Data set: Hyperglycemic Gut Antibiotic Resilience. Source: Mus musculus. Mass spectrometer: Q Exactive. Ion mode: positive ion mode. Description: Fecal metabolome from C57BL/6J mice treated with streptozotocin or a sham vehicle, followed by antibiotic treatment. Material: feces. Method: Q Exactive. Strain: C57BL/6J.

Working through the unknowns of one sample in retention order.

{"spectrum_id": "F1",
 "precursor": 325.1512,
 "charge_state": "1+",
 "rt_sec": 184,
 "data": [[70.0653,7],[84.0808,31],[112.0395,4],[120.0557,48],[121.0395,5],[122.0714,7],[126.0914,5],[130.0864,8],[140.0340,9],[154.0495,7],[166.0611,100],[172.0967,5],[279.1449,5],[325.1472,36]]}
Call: Best ion formula, uncertain: C14H21N4O5+. Confidence 0.51.
Fragment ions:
- 70.0653 C4H8N+
- 84.0808 C5H10N+
- 120.0557 C6H6N3+
- 121.0395 C6H5N2O+
- 122.0714 C6H8N3+
- 126.0914 C7H12NO+ loss of C7H9N3O4
- 130.0864 C6H12NO2+ loss of C8H9N3O3
- 140.0340 C6H6NO3+ loss of C8H15N3O2
- 154.0495 C7H8NO3+ loss of C7H13N3O2
- 166.0611 C7H8N3O2+ loss of C7H13NO3
- 172.0967 C8H14NO3+ loss of C6H7N3O2
- 279.1449 C13H19N4O3+ loss of CH2O2
- 325.1472 C14H21N4O5+ (precursor)

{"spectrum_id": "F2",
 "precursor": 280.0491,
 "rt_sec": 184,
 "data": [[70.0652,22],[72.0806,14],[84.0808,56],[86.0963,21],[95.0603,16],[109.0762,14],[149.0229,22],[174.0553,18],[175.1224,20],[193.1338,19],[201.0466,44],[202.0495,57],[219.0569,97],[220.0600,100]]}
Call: By mass alone: 109.0762 C6H9N2+, 95.0603 C5H7N2+, 86.0963 C5H12N+, 84.0808 C5H10N+, 72.0806 C4H10N+, 70.0652 C4H8N+. No formula scored well. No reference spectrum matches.

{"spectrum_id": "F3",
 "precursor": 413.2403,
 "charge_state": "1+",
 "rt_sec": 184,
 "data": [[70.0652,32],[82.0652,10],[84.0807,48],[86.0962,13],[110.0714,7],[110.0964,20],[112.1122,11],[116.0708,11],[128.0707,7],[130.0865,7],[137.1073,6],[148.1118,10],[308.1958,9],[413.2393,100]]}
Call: Best ion formula, uncertain: C19H33N4O6+. Confidence 0.50.
Fragment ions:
- 70.0652 C4H8N+
- 82.0652 C5H8N+
- 84.0807 C5H10N+
- 86.0962 C5H12N+
- 110.0714 C5H8N3+
- 110.0964 C7H12N+
- 112.1122 C7H14N+
- 116.0708 C5H10NO2+
- 128.0707 C6H10NO2+
- 130.0865 C6H12NO2+
- 137.1073 C8H13N2+
- 148.1118 C10H14N+
- 308.1958 C16H26N3O3+ loss of C3H7NO3
- 413.2393 C19H33N4O6+ (precursor)

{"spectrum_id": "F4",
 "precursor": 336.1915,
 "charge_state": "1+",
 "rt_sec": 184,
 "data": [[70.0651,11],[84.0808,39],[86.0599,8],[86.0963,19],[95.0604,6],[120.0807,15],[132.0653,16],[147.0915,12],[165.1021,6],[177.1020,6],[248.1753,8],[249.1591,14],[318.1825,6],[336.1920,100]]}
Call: Best ion formula, uncertain: C17H26N3O4+. A better scan would help confirm this. Confidence 0.76.
Fragment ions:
- 70.0651 C4H8N+
- 84.0808 C5H10N+
- 86.0599 C4H8NO+
- 86.0963 C5H12N+
- 95.0604 C5H7N2+
- 120.0807 C8H10N+
- 132.0653 C5H10NO3+
- 147.0915 C9H11N2+ loss of C8H15NO4
- 165.1021 C9H13N2O+ loss of C8H13NO3
- 177.1020 C10H13N2O+ loss of C7H13NO3
- 248.1753 C14H22N3O+ loss of C3H4O3
- 249.1591 C14H21N2O2+ loss of C3H5NO2
- 318.1825 C17H24N3O3+ loss of H2O
- 336.1920 C17H26N3O4+ (precursor)

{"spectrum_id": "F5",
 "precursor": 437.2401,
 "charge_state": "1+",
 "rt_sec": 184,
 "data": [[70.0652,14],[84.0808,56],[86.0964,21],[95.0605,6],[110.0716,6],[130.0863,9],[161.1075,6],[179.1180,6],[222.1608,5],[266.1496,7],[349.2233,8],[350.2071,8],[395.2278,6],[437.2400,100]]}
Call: Losses from the precursor: C2H2O to 395.2278. By mass alone: 161.1075 C10H13N2+, 95.0605 C5H7N2+, 86.0964 C5H12N+, 84.0808 C5H10N+, 70.0652 C4H8N+. Formula candidates: C21H33N4O6+ (100% of fragment height). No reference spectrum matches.

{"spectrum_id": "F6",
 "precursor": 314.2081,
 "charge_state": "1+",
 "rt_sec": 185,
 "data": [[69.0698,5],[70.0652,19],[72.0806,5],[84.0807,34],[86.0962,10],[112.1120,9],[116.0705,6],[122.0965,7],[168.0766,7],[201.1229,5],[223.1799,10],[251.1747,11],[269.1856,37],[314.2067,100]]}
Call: Best ion formula, uncertain: C15H28N3O4+. The call may need more than this one scan. Confidence 0.80.
Structure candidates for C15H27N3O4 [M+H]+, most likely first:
- 0.32 Val-Val-Pro, CC(C)C(N)C(=O)NC(C(=O)N1CCCC1C(=O)O)C(C)C
- 0.68 none of these
Fragment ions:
- 69.0698 C5H9+
- 70.0652 C4H8N+
- 72.0806 C4H10N+
- 84.0807 C5H10N+
- 86.0962 C5H12N+
- 112.1120 C7H14N+
- 116.0705 C5H10NO2+ loss of C10H18N2O2
- 122.0965 C8H12N+ loss of C7H16N2O4
- 168.0766 C7H10N3O2+ loss of C8H18O2
- 201.1229 C9H17N2O3+ loss of C6H11NO
- 223.1799 C13H23N2O+ loss of C2H5NO3
- 251.1747 C14H23N2O2+ loss of CH5NO2
- 269.1856 C14H25N2O3+ loss of CH3NO
- 314.2067 C15H28N3O4+ (precursor)

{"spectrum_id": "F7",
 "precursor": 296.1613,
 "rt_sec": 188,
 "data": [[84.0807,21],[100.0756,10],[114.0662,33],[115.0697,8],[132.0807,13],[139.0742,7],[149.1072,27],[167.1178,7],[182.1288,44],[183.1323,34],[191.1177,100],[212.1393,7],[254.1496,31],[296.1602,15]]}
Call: Losses from the precursor: C2H2O to 254.1496. By mass alone: 149.1072 C9H13N2+, 132.0807 C9H10N+, 84.0807 C5H10N+. No formula scored well. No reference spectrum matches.

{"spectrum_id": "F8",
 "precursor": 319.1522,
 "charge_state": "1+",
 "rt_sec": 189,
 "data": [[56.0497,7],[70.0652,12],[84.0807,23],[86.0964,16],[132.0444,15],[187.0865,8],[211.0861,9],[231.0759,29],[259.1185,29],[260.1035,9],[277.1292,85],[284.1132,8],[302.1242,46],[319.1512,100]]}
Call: Losses from the precursor: NH3 to 302.1242. By mass alone: 86.0964 C5H12N+, 84.0807 C5H10N+, 70.0652 C4H8N+, 56.0497 C3H6N+. Formula candidates: C13H23N2O7+ (82% of fragment height). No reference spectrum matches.
